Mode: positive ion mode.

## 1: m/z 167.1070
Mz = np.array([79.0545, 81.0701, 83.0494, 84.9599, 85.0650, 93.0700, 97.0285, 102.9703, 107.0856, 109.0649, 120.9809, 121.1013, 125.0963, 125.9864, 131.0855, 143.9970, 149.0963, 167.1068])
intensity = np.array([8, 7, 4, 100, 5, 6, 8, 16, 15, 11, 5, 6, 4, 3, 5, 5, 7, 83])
Ion C10H15O2+, likely [M+H]+ of C10H14O2; structure open. Much of the strong signal is not assigned to this ion. Elutes at 8.7 min.

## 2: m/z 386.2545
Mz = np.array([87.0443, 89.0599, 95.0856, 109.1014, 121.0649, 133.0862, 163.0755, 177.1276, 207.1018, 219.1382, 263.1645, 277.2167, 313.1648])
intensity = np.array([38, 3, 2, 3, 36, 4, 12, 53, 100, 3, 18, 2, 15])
[M+NH4]+ of C20H32O6, probably Cc1cc(CCC(=O)OCCOCCOCCO)cc(C(C)(C)C)c1O. Estimated probability 0.80. Elutes at 8.8 min.
Fragment ions: 313.1648: C16H25O6+ from *c1cc(CCC(=O)OCCOCCOCCO)cc(C)c1O | 207.1018: C12H15O3+ (loss of C8H21NO3) | 177.1276: C12H17O+ from *Cc1cc(C)c(O)c(C(C)(C)C)c1 | 163.0755: C10H11O2+ | 133.0862: C6H13O3+ from *CCOCCOCCO | 121.0649: C8H9O+ | 87.0443: C4H7O2+
Candidates for C20H32O6 [M+NH4]+, with the chance of each: 80% Cc1cc(CCC(=O)OCCOCCOCCO)cc(C(C)(C)C)c1O | 20% other

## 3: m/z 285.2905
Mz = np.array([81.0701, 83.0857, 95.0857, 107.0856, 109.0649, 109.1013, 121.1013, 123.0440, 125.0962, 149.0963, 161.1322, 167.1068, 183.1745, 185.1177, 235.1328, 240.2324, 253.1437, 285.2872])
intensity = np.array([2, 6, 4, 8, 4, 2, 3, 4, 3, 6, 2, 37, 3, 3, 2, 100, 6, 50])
[M+H]+ of C17H36N2O; probably N-[3-(Dimethylamino)propyl]dodecanamide, CCCCCCCCCCCC(=O)NCCCN(C)C or a near isomer. Estimated probability 0.71. Elutes at 8.7 min.
Fragment ions: 285.2872: C17H37N2O+ precursor | 240.2324: C15H30NO+ (loss of C2H7N) | 107.0856: C8H11+ (loss of C9H26N2O) | 83.0857: C6H11+
Candidates for C17H36N2O [M+H]+, with the chance of each: 71% N-[3-(Dimethylamino)propyl]dodecanamide, CCCCCCCCCCCC(=O)NCCCN(C)C | 29% other

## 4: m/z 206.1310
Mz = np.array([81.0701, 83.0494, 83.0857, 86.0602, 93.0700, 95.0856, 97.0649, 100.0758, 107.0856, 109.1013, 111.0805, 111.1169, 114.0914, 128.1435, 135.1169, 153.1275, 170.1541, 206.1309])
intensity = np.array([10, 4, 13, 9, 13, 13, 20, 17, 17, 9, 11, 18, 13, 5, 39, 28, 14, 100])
Ion formula probably C10H21ClNO+. Estimated probability 0.80. Elutes at 8.6 min.
Fragment ions: 206.1309: C10H21ClNO+ precursor | 170.1541: C10H20NO+ (loss of HCl) | 128.1435: C8H18N+ (loss of C2H3ClO) | 114.0914: C6H12NO+ (loss of C4H9Cl) | 111.1169: C8H15+ (loss of C2H6ClNO) | 111.0805: C7H11O+ (loss of C3H10ClN) | 109.1013: C8H13+ (loss of C2H8ClNO) | 107.0856: C8H11+ (loss of C2H10ClNO) | 100.0758: C5H10NO+ (loss of C5H11Cl) | 97.0649: C6H9O+ (loss of C4H12ClN) | 95.0856: C7H11+ (loss of C3H10ClNO) | 93.0700: C7H9+ (loss of C3H12ClNO) | 86.0602: C4H8NO+ (loss of C6H13Cl) | 83.0857: C6H11+ (loss of C4H10ClNO) | 83.0494: C5H7O+ (loss of C5H14ClN) | 81.0701: C6H9+ (loss of C4H12ClNO)

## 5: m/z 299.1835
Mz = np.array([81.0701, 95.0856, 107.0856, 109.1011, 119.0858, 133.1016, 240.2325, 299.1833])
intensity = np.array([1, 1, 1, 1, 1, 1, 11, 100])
The ion is C14H28NaO5+. Another ion of the same compound would help confirm this. Elutes at 8.6 min.

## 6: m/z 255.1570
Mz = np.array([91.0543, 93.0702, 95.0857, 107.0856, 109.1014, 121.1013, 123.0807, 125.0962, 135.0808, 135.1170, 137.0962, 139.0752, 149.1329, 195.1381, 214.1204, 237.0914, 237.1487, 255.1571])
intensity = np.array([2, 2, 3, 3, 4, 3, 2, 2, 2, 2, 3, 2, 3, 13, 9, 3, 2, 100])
Ion C12H24NaO4+, likely [M+Na]+ of C12H24O4; structure open. Estimated probability 0.73. Elutes at 8.6 min.
Fragment ions: 255.1571: C12H24NaO4+ precursor | 195.1381: C12H19O2+ (loss of H5NaO2) | 149.1329: C11H17+ (loss of CH7NaO4) | 139.0752: C8H11O2+ (loss of C4H13NaO2) | 137.0962: C9H13O+ (loss of C3H11NaO3) | 135.1170: C10H15+ (loss of C2H9NaO4) | 135.0808: C9H11O+ (loss of C3H13NaO3) | 125.0962: C8H13O+ (loss of C4H11NaO3) | 123.0807: C8H11O+ (loss of C4H13NaO3) | 121.1013: C9H13+ (loss of C3H11NaO4) | 109.1014: C8H13+ (loss of C4H11NaO4) | 107.0856: C8H11+ (loss of C4H13NaO4) | 95.0857: C7H11+ (loss of C5H13NaO4) | 93.0702: C7H9+ (loss of C5H15NaO4) | 91.0543: C7H7+ (loss of C5H17NaO4)

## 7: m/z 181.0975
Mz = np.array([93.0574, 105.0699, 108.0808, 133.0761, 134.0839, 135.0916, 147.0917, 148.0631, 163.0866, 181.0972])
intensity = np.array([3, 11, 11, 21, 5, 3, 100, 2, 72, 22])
The ion is C9H13N2O2+. Class: Benzene and substituted derivatives. Estimated probability 0.99. Elutes at 8.9 min.
Fragment ions: 181.0972: C9H13N2O2+ precursor | 163.0866: C9H11N2O+ (loss of H2O) | 133.0761: C8H9N2+ (loss of CH4O2) | 108.0808: C7H10N+ (loss of C2H3NO2) | 105.0699: C8H9+ (loss of CH4N2O2)

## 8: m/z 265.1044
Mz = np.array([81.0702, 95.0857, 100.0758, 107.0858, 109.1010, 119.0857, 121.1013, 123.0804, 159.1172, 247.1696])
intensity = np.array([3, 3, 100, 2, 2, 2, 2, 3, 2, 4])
Low-mass fragments fit 100.0758 C5H10NO+. Ranked ion formulas (unconfirmed): C10H21N2O2S2+, score 0.48. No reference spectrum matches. Elutes at 8.8 min.

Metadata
Source given for the study: environmental samples
Instrument: Q Exactive
Preparation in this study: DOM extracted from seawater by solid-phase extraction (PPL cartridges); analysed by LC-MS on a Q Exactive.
Setting: coral reef
Extract: solid-phase extraction (PPL)
Material: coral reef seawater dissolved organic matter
Method: Q Exactive LC-MS
Title: DOM - Curacao Coral Reef
